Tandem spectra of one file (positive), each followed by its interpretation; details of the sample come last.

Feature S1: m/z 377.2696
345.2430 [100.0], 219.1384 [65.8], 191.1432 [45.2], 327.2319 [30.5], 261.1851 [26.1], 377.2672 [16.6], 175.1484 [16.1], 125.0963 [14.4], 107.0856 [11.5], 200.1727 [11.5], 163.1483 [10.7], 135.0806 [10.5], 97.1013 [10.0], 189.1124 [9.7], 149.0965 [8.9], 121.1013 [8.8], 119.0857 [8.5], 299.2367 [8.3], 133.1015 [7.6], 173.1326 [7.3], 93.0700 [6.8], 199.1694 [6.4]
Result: C23H37O4+; most likely C23H36O4 as [M+H]+. No structure assigned. Confidence 0.85. RT 646 s.
Fragment ions: 377.2672 C23H37O4+ (precursor); 345.2430 C22H33O3+; 327.2319 C22H31O2+; 299.2367 C21H31O+; 261.1851 C17H25O2+; 219.1384 C14H19O2+; 199.1694 C12H23O2+; 191.1432 C13H19O+; 189.1124 C9H17O4+; 175.1484 C13H19+; 173.1326 C13H17+; 163.1483 C12H19+; 149.0965 C10H13O+; 135.0806 C9H11O+; 133.1015 C10H13+; 125.0963 C8H13O+; 121.1013 C9H13+; 119.0857 C9H11+; 107.0856 C8H11+; 97.1013 C7H13+; 93.0700 C7H9+

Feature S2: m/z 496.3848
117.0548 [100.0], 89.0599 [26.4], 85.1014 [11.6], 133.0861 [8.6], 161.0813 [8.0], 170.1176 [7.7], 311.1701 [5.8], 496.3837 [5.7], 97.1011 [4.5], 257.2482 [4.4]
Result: Likely CCCCCCCCCCCCOCCOCCOCCOCCOCCOCC(=O)OC or a close isomer (C25H50O8, [M+NH4]+). Class: Carboxylic acids and derivatives. Confidence 0.73. RT 668 s.
Fragment ions: 496.3837 C25H54NO8+ (precursor); 311.1701 C13H27O8+; 257.2482 C16H33O2+; 170.1176 C9H16NO2+; 161.0813 C7H13O4+; 133.0861 C6H13O3+; 117.0548 C5H9O3+; 97.1011 C7H13+; 89.0599 C4H9O2+; 85.1014 C6H13+
Candidates for C25H50O8 [M+NH4]+, with the chance of each: CCCCCCCCCCCCOCCOCCOCCOCCOCCOCC(=O)OC, p=0.73; other, p=0.27

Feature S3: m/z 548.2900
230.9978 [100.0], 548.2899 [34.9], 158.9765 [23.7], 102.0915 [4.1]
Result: Tentative formulas, best first: C26H48NO7P2+ (score 0.19, explains 92%). RT 630 s.

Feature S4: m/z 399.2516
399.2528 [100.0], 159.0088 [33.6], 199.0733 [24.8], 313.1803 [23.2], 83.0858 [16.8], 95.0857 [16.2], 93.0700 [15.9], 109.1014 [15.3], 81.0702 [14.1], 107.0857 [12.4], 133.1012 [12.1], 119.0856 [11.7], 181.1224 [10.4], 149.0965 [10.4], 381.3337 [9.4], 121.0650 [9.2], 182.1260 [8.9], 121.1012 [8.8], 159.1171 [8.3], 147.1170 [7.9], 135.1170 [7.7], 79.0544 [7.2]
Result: Ion formula probably C23H36NaO4+. Confidence 0.57. RT 647 s.
Fragment ions: 399.2528 C23H36NaO4+ (precursor); 199.0733 C11H12NaO2+; 181.1224 C11H17O2+; 159.1171 C12H15+; 149.0965 C10H13O+; 147.1170 C11H15+; 135.1170 C10H15+; 133.1012 C10H13+; 121.1012 C9H13+; 121.0650 C8H9O+; 119.0856 C9H11+; 109.1014 C8H13+; 107.0857 C8H11+; 95.0857 C7H11+; 93.0700 C7H9+; 83.0858 C6H11+; 81.0702 C6H9+; 79.0544 C6H7+

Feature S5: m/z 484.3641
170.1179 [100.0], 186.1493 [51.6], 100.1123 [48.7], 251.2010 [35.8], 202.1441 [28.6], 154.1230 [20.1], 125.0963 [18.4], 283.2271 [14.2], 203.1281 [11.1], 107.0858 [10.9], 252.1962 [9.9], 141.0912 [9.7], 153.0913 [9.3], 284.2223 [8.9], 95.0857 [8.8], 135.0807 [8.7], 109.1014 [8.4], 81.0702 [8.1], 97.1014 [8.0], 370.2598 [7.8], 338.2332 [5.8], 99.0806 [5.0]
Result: C27H50NO6+; most likely C27H49NO6 as [M+H]+. No structure assigned. Confidence 0.79. RT 629 s.
Fragment ions: 370.2598 C20H36NO5+; 338.2332 C19H32NO4+; 284.2223 C16H30NO3+; 283.2271 C17H31O3+; 252.1962 C15H26NO2+; 251.2010 C16H27O2+; 203.1281 C10H19O4+; 202.1441 C10H20NO3+; 186.1493 C10H20NO2+; 170.1179 C9H16NO2+; 154.1230 C9H16NO+; 153.0913 C9H13O2+; 141.0912 C8H13O2+; 135.0807 C9H11O+; 125.0963 C8H13O+; 109.1014 C8H13+; 107.0858 C8H11+; 100.1123 C6H14N+; 99.0806 C6H11O+; 97.1014 C7H13+; 95.0857 C7H11+; 81.0702 C6H9+

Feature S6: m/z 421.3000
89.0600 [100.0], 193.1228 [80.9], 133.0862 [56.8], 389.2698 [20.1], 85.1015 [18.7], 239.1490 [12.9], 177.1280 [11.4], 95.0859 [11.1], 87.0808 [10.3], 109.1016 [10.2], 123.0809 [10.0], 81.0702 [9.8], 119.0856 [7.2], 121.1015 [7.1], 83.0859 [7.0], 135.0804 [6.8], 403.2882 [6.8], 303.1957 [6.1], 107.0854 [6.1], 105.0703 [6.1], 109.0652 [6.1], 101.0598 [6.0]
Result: Tentative formulas, best first: C22H45O5S+ (score 0.70, explains 87%). If right, neutral C22H44O5S, [M+H]+. Assuming C22H45O5S+: fragment formulas: 403.2882 C22H43O4S+, 193.1228 C12H17O2+, 177.1280 C12H17O+, 135.0804 C9H11O+, 123.0809 C8H11O+, 121.1015 C9H13+, 119.0856 C9H11+, 109.1016 C8H13+, 109.0652 C7H9O+, 107.0854 C8H11+, 105.0703 C8H9+, 101.0598 C5H9O2+, 95.0859 C7H11+, 87.0808 C5H11O+, 85.1015 C6H13+, 83.0859 C6H11+, 81.0702 C6H9+. RT 666 s.

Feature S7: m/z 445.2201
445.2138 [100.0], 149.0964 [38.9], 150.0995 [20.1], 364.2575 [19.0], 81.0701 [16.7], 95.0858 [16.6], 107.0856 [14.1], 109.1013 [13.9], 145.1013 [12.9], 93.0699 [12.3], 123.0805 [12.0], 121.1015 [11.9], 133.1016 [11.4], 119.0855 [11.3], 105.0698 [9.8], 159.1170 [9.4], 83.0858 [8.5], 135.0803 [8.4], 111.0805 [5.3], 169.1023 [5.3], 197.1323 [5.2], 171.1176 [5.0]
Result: Small ions: 171.1176 C13H15+, 169.1023 C13H13+, 159.1170 C12H15+, 149.0964 C10H13O+, 145.1013 C11H13+, 133.1016 C10H13+, 123.0805 C8H11O+, 121.1015 C9H13+, 119.0855 C9H11+, 111.0805 C7H11O+, 109.1013 C8H13+, 107.0856 C8H11+, 105.0698 C8H9+, 95.0858 C7H11+, 93.0699 C7H9+, 83.0858 C6H11+, 81.0701 C6H9+. RT 656 s.

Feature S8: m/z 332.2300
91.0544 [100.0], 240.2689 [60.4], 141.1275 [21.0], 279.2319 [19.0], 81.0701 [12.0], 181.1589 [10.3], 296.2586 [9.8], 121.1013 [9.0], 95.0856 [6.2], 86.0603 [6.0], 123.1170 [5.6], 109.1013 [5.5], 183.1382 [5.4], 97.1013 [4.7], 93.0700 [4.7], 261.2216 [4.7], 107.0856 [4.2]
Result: Ion formula probably C21H31O3+. The selected precursor is its M+1 isotope peak. Confidence 0.77. RT 628 s.

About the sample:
Source given for the study: environmental samples
Mass spectrometer: Q Exactive
Study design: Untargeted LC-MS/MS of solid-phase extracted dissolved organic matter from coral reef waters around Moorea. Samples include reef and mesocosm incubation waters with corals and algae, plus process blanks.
Setting: coral reef, Moorea
Material: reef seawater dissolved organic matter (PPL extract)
Extract: solid-phase extraction (PPL)
Project: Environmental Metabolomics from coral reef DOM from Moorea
